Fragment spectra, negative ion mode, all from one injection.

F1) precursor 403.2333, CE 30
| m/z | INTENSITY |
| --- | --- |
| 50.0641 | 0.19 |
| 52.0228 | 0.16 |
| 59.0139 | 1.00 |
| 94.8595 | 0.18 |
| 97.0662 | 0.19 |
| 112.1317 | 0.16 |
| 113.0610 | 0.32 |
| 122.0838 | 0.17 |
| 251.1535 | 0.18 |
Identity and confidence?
Composition C20H35O8-; not identified further. This scan alone may not settle the call. The spectrum may be mixed. tR 989 s.
Peak formulas, by exact mass: 59.0139 = C2H3O2- | 97.0662 = C6H9O- | 113.0610 = C6H9O2-

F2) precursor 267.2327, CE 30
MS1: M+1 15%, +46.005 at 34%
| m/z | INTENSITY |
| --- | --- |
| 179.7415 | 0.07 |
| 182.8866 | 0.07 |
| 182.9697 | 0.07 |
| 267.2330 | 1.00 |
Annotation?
Composition C17H31O2-; not identified further. Possibly formed in the source. tR 990 s.

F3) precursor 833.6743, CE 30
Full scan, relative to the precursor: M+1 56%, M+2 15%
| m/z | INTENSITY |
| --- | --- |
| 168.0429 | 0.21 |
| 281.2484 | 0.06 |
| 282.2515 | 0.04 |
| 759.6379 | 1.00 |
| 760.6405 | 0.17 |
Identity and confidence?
Probably SM 39:0;O2, C44H91N2O6P, as [M+CH3COO]-. tR 990 s.
Peak formulas, by exact mass: 168.0429 = C4H11NO4P- | 281.2484 = C18H33O2- | 759.6379 = C43H88N2O6P- (loss of C3H6O2)

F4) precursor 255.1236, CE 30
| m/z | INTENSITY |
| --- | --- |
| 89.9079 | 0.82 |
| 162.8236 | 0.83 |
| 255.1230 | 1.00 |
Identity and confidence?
Best ion formula, uncertain: C13H19O5-. This scan alone may not settle the call. The spectrum may be mixed. tR 990 s.

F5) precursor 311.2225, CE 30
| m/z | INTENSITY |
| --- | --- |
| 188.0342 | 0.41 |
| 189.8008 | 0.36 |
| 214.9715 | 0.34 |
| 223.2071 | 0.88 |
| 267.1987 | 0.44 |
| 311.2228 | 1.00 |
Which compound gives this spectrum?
Composition C18H31O4-; not identified further. The spectrum may be mixed. tR 991 s.

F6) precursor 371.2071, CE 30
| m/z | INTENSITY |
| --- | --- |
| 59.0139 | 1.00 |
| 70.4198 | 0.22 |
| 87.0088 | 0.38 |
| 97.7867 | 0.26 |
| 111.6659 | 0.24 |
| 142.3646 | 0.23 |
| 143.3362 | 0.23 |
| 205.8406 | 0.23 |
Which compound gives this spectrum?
Composition C19H31O7-; not identified further. Some main peaks are unassigned, so the spectrum may be mixed. The spectrum may be mixed. tR 991 s.

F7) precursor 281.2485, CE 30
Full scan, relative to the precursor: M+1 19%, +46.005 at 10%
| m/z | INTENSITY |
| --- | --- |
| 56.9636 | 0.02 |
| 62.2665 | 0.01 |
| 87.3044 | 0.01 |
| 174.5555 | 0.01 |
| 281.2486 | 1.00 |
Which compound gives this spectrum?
Best ion formula, uncertain: C18H33O2-. This scan alone may not settle the call. tR 991 s.

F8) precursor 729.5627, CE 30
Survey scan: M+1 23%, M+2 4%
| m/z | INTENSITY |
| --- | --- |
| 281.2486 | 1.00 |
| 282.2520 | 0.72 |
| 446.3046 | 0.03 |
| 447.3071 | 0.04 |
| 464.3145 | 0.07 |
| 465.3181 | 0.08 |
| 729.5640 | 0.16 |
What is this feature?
Ion C41H79NO7P-, likely [M-H]- of C41H80NO7P; structure open. The selected precursor is its M+1 isotope peak. tR 991 s.

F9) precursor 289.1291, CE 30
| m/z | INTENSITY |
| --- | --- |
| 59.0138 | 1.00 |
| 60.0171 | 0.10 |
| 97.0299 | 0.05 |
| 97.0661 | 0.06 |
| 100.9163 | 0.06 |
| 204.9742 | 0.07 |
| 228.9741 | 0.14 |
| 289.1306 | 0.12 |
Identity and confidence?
Best ion formula, uncertain: C13H21O7-. This scan alone may not settle the call. The spectrum may be mixed. tR 992 s.
Peak formulas, by exact mass: 59.0138 = C2H3O2- | 97.0299 = C5H5O2- (loss of C8H16O5) | 97.0661 = C6H9O- (loss of C7H12O6) | 289.1306 = C13H21O7- precursor

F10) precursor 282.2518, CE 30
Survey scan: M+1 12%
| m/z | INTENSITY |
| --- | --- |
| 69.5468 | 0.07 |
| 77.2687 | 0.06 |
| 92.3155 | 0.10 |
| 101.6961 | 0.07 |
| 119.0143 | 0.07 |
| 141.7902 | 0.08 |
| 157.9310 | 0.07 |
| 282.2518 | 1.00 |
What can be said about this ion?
Best ion formula, uncertain: C18H33O2-. The selected precursor is its M+1 isotope peak. tR 992 s.

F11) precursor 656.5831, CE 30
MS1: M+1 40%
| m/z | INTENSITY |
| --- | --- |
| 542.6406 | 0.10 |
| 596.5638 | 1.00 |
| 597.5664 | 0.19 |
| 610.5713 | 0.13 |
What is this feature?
Tentatively the lipid Cer 38:0;O3 (C38H77NO4, [M+HCOO]-). tR 992 s.
Peak formulas, by exact mass: 596.5638 = C37H74NO4- (loss of C2H4O2)

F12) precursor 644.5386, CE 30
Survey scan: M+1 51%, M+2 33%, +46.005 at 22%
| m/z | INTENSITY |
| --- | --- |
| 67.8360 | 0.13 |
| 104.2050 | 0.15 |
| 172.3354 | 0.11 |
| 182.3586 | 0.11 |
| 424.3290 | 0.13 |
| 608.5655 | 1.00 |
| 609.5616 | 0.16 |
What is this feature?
Reads as inorganic or metal-containing ion. tR 992 s.

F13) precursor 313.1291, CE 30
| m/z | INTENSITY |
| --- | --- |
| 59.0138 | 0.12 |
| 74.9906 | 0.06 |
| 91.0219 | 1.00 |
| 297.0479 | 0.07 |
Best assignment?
Composition C15H21O7-; not identified further. Another ion of the same compound would help confirm this. Some main peaks are unassigned, so the spectrum may be mixed. The spectrum may be mixed. tR 992 s.

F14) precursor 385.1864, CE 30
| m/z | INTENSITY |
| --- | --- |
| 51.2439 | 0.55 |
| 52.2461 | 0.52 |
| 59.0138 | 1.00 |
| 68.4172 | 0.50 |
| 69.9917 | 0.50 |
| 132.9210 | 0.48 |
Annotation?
Best ion formula, uncertain: C19H29O8-. This scan alone may not settle the call. Some main peaks are unassigned, so the spectrum may be mixed. The spectrum may be mixed. tR 992 s.

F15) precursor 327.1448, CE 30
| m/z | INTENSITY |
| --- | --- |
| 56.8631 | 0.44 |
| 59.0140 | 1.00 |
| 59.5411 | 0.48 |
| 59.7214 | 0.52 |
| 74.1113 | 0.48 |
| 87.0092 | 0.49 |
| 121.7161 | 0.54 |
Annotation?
Best ion formula, uncertain: C16H23O7-. This scan alone may not settle the call. The spectrum may be mixed. tR 992 s.

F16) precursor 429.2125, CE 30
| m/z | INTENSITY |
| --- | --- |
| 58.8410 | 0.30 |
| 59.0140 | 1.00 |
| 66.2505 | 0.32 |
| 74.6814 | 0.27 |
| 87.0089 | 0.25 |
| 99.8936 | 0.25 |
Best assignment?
Best ion formula, uncertain: C21H33O9-. The spectrum may be mixed. tR 992 s.
Peak formulas, by exact mass: 59.0140 = C2H3O2- | 87.0089 = C3H3O3-

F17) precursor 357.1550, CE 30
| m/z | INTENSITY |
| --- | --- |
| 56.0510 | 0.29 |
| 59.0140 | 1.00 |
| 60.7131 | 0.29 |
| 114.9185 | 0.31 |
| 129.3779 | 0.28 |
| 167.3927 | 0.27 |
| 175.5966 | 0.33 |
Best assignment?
Best ion formula, uncertain: C17H25O8-. Some main peaks are unassigned, so the spectrum may be mixed. The spectrum may be mixed. tR 992 s.

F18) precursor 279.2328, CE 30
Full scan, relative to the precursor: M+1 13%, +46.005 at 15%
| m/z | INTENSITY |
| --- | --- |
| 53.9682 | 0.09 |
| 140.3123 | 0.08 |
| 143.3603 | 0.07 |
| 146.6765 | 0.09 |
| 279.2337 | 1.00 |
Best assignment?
Composition C18H31O2-; not identified further. Possibly formed in the source. tR 993 s.

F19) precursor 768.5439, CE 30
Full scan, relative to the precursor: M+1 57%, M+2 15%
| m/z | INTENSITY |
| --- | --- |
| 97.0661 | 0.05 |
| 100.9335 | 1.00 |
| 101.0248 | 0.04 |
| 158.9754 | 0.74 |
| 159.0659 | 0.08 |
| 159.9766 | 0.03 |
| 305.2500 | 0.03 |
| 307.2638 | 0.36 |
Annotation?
Unknown. tR 993 s.

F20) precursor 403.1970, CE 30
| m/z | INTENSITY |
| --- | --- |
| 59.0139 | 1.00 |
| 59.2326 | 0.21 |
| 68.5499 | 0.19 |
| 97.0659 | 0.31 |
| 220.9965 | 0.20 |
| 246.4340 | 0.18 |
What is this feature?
Best ion formula, uncertain: C19H31O9-. The spectrum may be mixed. tR 993 s.
Peak formulas, by exact mass: 59.0139 = C2H3O2- | 97.0659 = C6H9O-

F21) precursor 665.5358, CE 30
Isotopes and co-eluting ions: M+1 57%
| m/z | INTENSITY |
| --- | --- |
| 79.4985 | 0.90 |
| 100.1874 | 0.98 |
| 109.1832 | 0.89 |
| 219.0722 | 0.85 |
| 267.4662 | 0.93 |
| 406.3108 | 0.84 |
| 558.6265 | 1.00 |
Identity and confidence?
Reads as inorganic or metal-containing ion. This scan alone may not settle the call. tR 993 s.

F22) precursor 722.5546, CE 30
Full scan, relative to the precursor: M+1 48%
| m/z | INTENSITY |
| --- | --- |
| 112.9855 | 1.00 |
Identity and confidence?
Probably Cer 38:1;O3, C38H75NO4, as [M+CF3COO]-. Another ion of the same compound would help confirm this. tR 994 s.
Peak formulas, by exact mass: 112.9855 = C2F3O2-

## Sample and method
Mass spectrometer: Thermo Orbitrap ID-X Tribrid
Preparation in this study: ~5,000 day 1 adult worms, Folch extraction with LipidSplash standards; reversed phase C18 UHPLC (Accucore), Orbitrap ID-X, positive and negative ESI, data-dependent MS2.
Method: negative mode lipidomics, C18
Run type: pooled QC
This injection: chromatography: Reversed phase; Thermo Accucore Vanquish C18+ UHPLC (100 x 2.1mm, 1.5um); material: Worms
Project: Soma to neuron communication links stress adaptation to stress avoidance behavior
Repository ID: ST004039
